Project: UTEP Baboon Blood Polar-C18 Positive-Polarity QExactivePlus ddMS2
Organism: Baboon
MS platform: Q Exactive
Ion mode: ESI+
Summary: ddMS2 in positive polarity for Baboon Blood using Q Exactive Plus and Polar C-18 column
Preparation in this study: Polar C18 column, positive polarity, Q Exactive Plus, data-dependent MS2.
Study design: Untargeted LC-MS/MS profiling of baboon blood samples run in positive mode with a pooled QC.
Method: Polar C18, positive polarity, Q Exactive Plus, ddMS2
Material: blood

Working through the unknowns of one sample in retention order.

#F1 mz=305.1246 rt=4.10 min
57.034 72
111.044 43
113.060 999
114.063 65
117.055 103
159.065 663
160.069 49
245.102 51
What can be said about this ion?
C13H21O8+; most likely C13H20O8 as [M+H]+. No structure assigned. This ion alone may not settle the call.
Peaks: 57.034 C3H5O+; 111.044 C6H7O2+; 113.060 C6H9O2+; 117.055 C5H9O3+; 159.065 C7H11O4+; 245.102 C11H17O6+ (C2H4O2 lost)

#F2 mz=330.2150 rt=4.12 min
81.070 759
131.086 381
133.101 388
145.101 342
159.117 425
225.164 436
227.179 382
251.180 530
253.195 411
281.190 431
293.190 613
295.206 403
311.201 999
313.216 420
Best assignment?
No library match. No formula scored well. Low-mass fragments fit 159.117 C12H15+, 145.101 C11H13+, 133.101 C10H13+, 131.086 C10H11+, 81.070 C6H9+.

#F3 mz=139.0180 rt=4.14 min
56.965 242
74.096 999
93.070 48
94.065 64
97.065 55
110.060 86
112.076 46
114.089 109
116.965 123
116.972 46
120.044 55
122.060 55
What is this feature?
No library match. No formula scored well.

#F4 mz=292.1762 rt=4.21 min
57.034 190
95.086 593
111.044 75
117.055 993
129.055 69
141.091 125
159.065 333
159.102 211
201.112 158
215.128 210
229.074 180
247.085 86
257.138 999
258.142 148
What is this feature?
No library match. Candidate ion formulas, none certain: C13H26NO6+ 0.28. Mass differences fit H2O + NH3 to 257.138, C3H9NO2 to 201.112. Low-mass fragments fit 159.102 C8H15O3+, 159.065 C7H11O4+, 141.091 C8H13O2+, 129.055 C6H9O3+, 117.055 C5H9O3+, 95.086 C7H11+, 57.034 C3H5O+.

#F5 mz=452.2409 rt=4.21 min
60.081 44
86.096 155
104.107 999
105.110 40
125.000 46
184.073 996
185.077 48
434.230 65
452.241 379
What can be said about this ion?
C20H39NO8P+; most likely C20H38NO8P as [M+H]+. No structure assigned. Class: Glycerophospholipids.
Peaks: 60.081 C3H10N+; 86.096 C5H12N+; 104.107 C5H14NO+; 125.000 C2H6O4P+; 184.073 C5H15NO4P+; 434.230 C20H37NO7P+ (H2O lost); 452.241 precursor

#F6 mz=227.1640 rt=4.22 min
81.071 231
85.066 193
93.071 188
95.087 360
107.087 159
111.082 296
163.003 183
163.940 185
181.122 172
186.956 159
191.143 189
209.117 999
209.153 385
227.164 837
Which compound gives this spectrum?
Tentative composition C13H23O3+. This spectrum alone may not be enough to confirm it.

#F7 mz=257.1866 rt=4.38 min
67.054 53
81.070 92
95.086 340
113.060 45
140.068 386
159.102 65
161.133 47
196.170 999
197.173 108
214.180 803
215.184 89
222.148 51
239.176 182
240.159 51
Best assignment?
C13H25N2O3+; most likely C13H24N2O3 as [M+H]+. No structure assigned.
Peaks: 67.054 C5H7+; 81.070 C6H9+; 95.086 C7H11+; 113.060 C6H9O2+; 159.102 C8H15O3+ (C5H10N2 lost); 161.133 C12H17+ (CH8N2O3 lost); 196.170 C12H22NO+ (CH3NO2 lost); 214.180 C12H24NO2+ (HNCO lost); 222.148 C13H20NO2+ (H2O + NH3 lost); 239.176 C13H23N2O2+ (H2O lost); 240.159 C13H22NO3+ (NH3 lost)

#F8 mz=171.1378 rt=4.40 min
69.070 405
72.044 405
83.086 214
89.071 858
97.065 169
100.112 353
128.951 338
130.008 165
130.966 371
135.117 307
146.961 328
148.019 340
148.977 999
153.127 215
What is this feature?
C10H19O2+; most likely C10H18O2 as [M+H]+. No structure assigned.
